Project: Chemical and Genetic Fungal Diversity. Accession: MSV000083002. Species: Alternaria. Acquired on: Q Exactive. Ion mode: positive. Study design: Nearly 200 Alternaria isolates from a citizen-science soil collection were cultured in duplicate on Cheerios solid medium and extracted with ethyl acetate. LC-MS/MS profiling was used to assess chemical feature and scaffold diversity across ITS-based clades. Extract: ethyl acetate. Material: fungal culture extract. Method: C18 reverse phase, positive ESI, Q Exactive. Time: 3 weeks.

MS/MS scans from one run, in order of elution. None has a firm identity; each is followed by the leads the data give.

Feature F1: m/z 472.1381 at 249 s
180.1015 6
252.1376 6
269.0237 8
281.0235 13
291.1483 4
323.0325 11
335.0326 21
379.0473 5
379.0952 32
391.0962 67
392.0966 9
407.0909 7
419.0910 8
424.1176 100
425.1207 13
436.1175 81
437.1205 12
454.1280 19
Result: Neutral losses: H2O to 454.1280, 2 H2O to 436.1175. No confident formula. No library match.

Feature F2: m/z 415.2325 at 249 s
58.0653 100 C3H8N+
86.0962 11 C5H12N+
115.0863 15 C5H11N2O+
132.0804 18 C9H10N+
134.0961 13 C9H12N+
141.0655 57 C6H9N2O2+
143.0811 6 C6H11N2O2+
160.0752 96 C10H10NO+
169.0603 67 C7H9N2O3+
171.1486 19 C9H19N2O+
189.1017 15 C11H13N2O+
199.1436 11 C10H19N2O2+
210.1595 15 C11H20N3O+
217.0965 30 C12H13N2O2+
238.1543 34 C12H20N3O2+
245.1498 8 C11H21N2O4+
256.1803 18 C16H22N3+
302.1490 19 C16H20N3O3+
312.1696 44 C18H22N3O2+
330.1802 10 C18H24N3O3+ (loss of C4H7NO)
358.2119 7 C20H28N3O3+ (loss of C2H3NO)
415.2285 28 C22H31N4O4+ (precursor)
Result: [M+H]+ of C22H30N4O4; a weak lead is Tentoxin, CC(C)CC1NC(=O)C(C)N(C)C(=O)CNC(=O)C(=Cc2ccccc2)N(C)C1=O or something close to it.
Chance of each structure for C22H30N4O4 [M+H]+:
  Tentoxin, CC(C)CC1NC(=O)C(C)N(C)C(=O)CNC(=O)C(=Cc2ccccc2)N(C)C1=O (0.67)
  none of these (0.33)

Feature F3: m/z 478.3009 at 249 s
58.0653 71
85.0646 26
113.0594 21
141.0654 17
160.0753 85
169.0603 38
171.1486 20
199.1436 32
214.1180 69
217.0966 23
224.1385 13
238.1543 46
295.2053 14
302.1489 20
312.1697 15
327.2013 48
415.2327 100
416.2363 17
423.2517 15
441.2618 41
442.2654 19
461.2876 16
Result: Fragments with one fitting formula: 171.1486 C9H19N2O+, 169.0603 C7H9N2O3+, 141.0654 C6H9N2O2+, 113.0594 C6H9O2+, 85.0646 C5H9O+, 58.0653 C3H8N+. Candidate ion formulas, none certain: C24H40N5O5+ 0.10. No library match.

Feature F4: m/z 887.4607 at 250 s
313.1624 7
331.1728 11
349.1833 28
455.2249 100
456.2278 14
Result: Likely formula C22H32N4O5 ([2M+Na]+, ion C44H64N8NaO10+). Another ion of the same compound would help confirm this.

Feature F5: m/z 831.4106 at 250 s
313.1623 6 C14H26NaO6+
331.1730 9 C14H28NaO7+
349.1834 24 C14H30NaO8+
399.1760 7 C21H28NaO6+
419.1733 6
455.2250 100
456.2280 14
Result: Ion formula probably C42H64NaO15+.
Chance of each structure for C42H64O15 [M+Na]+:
  COC1CC(OC2C(C)OC(OC3C(C)OC(OC4CC5=CCC6C(=O)OC7COC8(C)OC=C(CCC6C5(C)CC4O)C78)CC3OC)CC2OC)OC(C)C1O (0.14)
  none of these (0.86)

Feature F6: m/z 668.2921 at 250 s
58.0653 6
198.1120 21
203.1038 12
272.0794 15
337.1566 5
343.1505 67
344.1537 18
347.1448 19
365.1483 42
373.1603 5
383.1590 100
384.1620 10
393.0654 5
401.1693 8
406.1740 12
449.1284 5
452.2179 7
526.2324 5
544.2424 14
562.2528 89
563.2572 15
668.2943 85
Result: Fragments with one fitting formula: 58.0653 C3H8N+. Candidate ion formulas, none certain: C36H43N3NaO8+ 0.11. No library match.

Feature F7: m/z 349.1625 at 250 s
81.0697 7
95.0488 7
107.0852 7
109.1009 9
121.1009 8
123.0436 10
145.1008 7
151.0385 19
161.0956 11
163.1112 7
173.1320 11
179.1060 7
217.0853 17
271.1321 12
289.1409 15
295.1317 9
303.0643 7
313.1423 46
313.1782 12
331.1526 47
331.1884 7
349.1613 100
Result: Neutral losses: H2O to 331.1526, 2 H2O to 313.1423, C2H4O2 to 289.1409, C6H8O6 to 173.1320. Candidate ion formulas, none certain: C19H25O6+ 0.75. If right, neutral C19H24O6, [M+H]+. Under C19H25O6+: peaks explained: 331.1526 C19H23O5+, 313.1423 C19H21O4+, 295.1317 C19H19O3+, 271.1321 C17H19O3+, 217.0853 C13H13O3+, 179.1060 C11H15O2+, 173.1320 C13H17+, 163.1112 C11H15O+, 161.0956 C11H13O+, 151.0385 C8H7O3+, 145.1008 C11H13+, 123.0436 C7H7O2+, 109.1009 C8H13+, 107.0852 C8H11+, 95.0488 C6H7O+, 81.0697 C6H9+. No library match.

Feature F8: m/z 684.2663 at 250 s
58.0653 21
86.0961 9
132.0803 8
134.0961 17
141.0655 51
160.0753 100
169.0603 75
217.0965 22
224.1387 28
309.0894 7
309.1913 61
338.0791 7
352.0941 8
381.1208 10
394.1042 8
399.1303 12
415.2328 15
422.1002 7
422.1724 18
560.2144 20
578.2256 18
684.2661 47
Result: Fragments with one fitting formula: 169.0603 C7H9N2O3+, 141.0655 C6H9N2O2+, 134.0961 C9H12N+, 132.0803 C9H10N+, 86.0961 C5H12N+, 58.0653 C3H8N+. No confident formula. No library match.

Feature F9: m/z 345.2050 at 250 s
81.0697 25 C6H9+
95.0489 40 C6H7O+
105.0696 24 C8H9+
107.0853 36 C8H11+
109.1009 26 C8H13+
119.0852 28 C9H11+
123.0437 43 C7H7O2+
141.0543 43 C7H9O3+
145.1008 74 C11H13+
147.1164 99 C11H15+
159.1163 22 C12H15+
163.0724 37
177.0882 67
186.1120 100
187.1477 68 C14H19+
205.1581 24 C14H21O+
207.0986 33
259.1322 26 C16H19O3+ (loss of C5H10O)
287.1632 26 C18H23O3+ (loss of C3H6O)
309.1835 30 C21H25O2+ (loss of 2 H2O)
327.1944 81 C21H27O3+ (loss of H2O)
345.2038 72 C21H29O4+ (precursor)
Result: Likely formula C21H28O4 ([M+H]+, ion C21H29O4+).

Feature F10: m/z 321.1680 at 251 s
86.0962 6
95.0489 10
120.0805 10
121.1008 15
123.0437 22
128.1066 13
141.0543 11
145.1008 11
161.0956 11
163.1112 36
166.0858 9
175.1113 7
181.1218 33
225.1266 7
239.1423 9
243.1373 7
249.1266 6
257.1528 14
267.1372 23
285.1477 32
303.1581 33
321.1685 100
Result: Neutral losses: H2O to 303.1581, 2 H2O to 285.1477, 3 H2O to 267.1372, CH2O2 + H2O to 257.1528. Fragments with one fitting formula: 163.1112 C11H15O+, 145.1008 C11H13+, 141.0543 C7H9O3+, 128.1066 C7H14NO+, 123.0437 C7H7O2+, 120.0805 C8H10N+, 95.0489 C6H7O+, 86.0962 C5H12N+. Possible markers: 120.0805 (phenylalanine immonium), 86.0962 (leucine or isoleucine immonium). No confident formula. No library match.

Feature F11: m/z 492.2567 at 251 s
71.0490 4 C4H7O+
95.0853 18 C7H11+
153.0542 43 C8H9O3+
153.0904 6 C9H13O2+
181.0853 5 C10H13O3+
198.1120 100 C10H16NO3+
199.1151 6
295.1530 10 C16H23O5+
Result: Ion formula probably C26H38NO8+.

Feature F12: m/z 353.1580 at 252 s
111.0438 15 C6H7O2+
119.0852 23 C9H11+
133.1009 16 C10H13+
135.0800 13 C9H11O+
145.1008 16 C11H13+
151.0385 67 C8H7O3+
161.0956 47 C11H13O+
163.1113 19 C11H15O+
175.1112 19 C12H15O+
177.1270 19 C12H17O+
179.1060 21 C11H15O2+
213.0905 19
256.1405 13
257.1156 12 C16H17O3+ (loss of C2H8O4)
271.1322 15 C17H19O3+ (loss of CH6O4)
272.0671 100
284.1355 15
299.1252 13
317.1361 23
334.0780 34
335.0822 14
335.1617 29
Result: Likely formula C18H24O7 ([M+H]+, ion C18H25O7+). A better scan would help confirm this.

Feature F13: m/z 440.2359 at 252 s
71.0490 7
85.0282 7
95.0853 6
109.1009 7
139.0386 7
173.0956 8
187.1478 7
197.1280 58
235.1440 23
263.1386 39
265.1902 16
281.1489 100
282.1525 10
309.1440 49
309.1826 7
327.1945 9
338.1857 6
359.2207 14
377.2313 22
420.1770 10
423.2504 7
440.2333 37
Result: Fragments with one fitting formula: 139.0386 C7H7O3+, 109.1009 C8H13+, 95.0853 C7H11+, 85.0282 C4H5O2+, 71.0490 C4H7O+. No confident formula. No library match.

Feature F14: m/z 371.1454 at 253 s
67.0550 3 C5H7+
95.0489 8 C6H7O+
95.0853 4 C7H11+
97.0646 5 C6H9O+
119.0852 2 C9H11+
135.0437 4 C8H7O2+
151.0385 10 C8H7O3+
173.0955 4 C12H13O+
193.0466 11 C8H10NaO4+
201.0889 9 C11H14NaO2+
226.0889 6
229.0854 9 C14H13O3+
229.1209 5 C15H17O2+
253.1216 3 C17H17O2+
271.1317 3 C17H19O3+
307.1693 3
325.1787 21
326.1818 3
335.1638 6
343.1891 5
353.1754 10
371.1445 100 C19H24NaO6+ (precursor)
Result: Likely formula C19H24O6 ([M+Na]+, ion C19H24NaO6+).

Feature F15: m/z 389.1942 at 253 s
67.0542 10 C5H7+
95.0489 35 C6H7O+
95.0853 18 C7H11+
97.0646 27 C6H9O+
135.0437 16 C8H7O2+
151.0385 25 C8H7O3+
165.0879 11
173.0957 16 C12H13O+
201.0903 15 C13H13O2+
229.0854 31 C14H13O3+
229.1212 23 C15H17O2+
247.0954 12 C14H15O4+
247.1665 18
248.1695 35
297.1837 10 C20H25O2+ (loss of C2H4O4)
325.1786 100 C21H25O3+ (loss of CH2O2 + H2O)
326.1819 12
335.1632 16 C22H23O3+ (loss of 3 H2O)
343.1889 36 C21H27O4+ (loss of CH2O2)
353.1734 40 C22H25O4+ (loss of 2 H2O)
371.1829 53
389.1929 54 C22H29O6+ (precursor)
Result: Likely formula C22H28O6 ([M+H]+, ion C22H29O6+).

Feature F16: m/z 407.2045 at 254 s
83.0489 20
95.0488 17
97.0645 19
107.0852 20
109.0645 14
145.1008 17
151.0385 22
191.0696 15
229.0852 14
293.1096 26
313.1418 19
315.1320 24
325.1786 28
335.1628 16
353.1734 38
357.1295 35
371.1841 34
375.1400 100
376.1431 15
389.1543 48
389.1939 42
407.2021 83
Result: Neutral losses: H2O to 389.1939, 2 H2O to 371.1841, 3 H2O to 353.1734. Fragments with one fitting formula: 145.1008 C11H13+, 109.0645 C7H9O+, 107.0852 C8H11+, 97.0645 C6H9O+, 95.0488 C6H7O+, 83.0489 C5H7O+. No confident formula. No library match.

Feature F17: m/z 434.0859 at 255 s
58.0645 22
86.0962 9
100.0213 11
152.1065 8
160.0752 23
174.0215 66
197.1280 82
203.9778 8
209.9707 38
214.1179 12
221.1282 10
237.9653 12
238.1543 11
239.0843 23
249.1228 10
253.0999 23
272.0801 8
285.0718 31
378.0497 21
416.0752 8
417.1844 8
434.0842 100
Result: Neutral losses: H2O to 416.0752. Fragments with one fitting formula: 152.1065 C9H14NO+, 86.0962 C5H12N+, 58.0645 C3H8N+. No confident formula. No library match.

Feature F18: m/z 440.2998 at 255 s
109.1009 22 C8H13+
121.1009 19
139.0387 29 C7H7O3+
145.1010 21 C11H13+
147.1165 16 C11H15+
153.0542 17 C8H9O3+
187.1476 25 C14H19+
189.1633 23 C14H21+
197.1284 24
263.1392 17
265.1903 16
281.1493 38
309.1435 19
309.1837 24 C21H25O2+
327.1942 38 C21H27O3+
341.2100 21 C22H29O3+ (loss of C2H13NO3)
359.2208 59 C22H31O4+ (loss of C2H11NO2)
377.2312 100 C22H33O5+ (loss of C2H9NO)
378.2349 16
405.2404 16
420.1777 16
423.2489 21
Result: Ion formula probably C24H42NO6+.

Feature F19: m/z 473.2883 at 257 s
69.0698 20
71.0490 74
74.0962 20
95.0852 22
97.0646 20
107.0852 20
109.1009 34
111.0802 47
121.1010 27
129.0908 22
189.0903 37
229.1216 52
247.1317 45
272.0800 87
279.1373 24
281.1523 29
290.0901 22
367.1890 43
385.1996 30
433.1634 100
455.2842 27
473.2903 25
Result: Fragments with one fitting formula: 129.0908 C7H13O2+, 111.0802 C7H11O+, 109.1009 C8H13+, 107.0852 C8H11+, 97.0646 C6H9O+, 95.0852 C7H11+, 74.0962 C4H12N+, 71.0490 C4H7O+, 69.0698 C5H9+. No confident formula. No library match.

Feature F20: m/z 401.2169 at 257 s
58.0653 22 C3H8N+
86.0962 39 C5H12N+
115.0863 22 C5H11N2O+
132.0804 10 C9H10N+
143.0811 29 C6H11N2O2+
157.1331 9 C8H17N2O+
189.1017 38 C11H13N2O+
217.0965 100 C12H13N2O2+
218.1000 7
224.1386 5 C11H18N3O2+
261.1456 8
288.1335 42 C15H18N3O3+
289.1365 5
312.1699 4 C18H22N3O2+ (loss of C3H7NO2)
355.1859 7
Result: [M+H]+ of C21H28N4O4; a weak lead is CC(C)CC1NC(=O)C(C)NC(=O)CNC(=O)C(=Cc2ccccc2)N(C)C1=O or something close to it. Likely class: Carboxylic acids and derivatives.
Chance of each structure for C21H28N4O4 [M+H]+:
  CC(C)CC1NC(=O)C(C)NC(=O)CNC(=O)C(=Cc2ccccc2)N(C)C1=O (0.22)
  CCC(C)C1NC(=O)C(C)NC(=O)CNC(=O)C(=Cc2ccccc2)N(C)C1=O (in silico) (0.03)
  none of these (0.75)

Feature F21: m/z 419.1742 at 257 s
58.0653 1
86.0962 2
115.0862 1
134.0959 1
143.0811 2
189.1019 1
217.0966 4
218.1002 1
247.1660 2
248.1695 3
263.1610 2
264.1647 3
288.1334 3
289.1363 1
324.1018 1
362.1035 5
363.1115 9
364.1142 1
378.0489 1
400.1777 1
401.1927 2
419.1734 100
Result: Neutral losses: C4H8 to 363.1115. Fragments with one fitting formula: 143.0811 C6H11N2O2+, 134.0959 C9H12N+, 115.0862 C5H11N2O+, 86.0962 C5H12N+, 58.0653 C3H8N+. Possible markers: 86.0962 (leucine or isoleucine immonium). No confident formula. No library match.

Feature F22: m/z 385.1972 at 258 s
137.0573 2 C6H10NaO2+
163.0361 4 C7H8NaO3+
227.1402 2 C14H20NaO+
231.1348 4 C13H20NaO2+
245.1505 44 C14H22NaO2+
246.1541 4
367.1870 2 C21H28NaO4+ (loss of H2O)
385.1972 100 C21H30NaO5+ (precursor)
Result: Likely formula C21H30O5 ([M+Na]+, ion C21H30NaO5+).
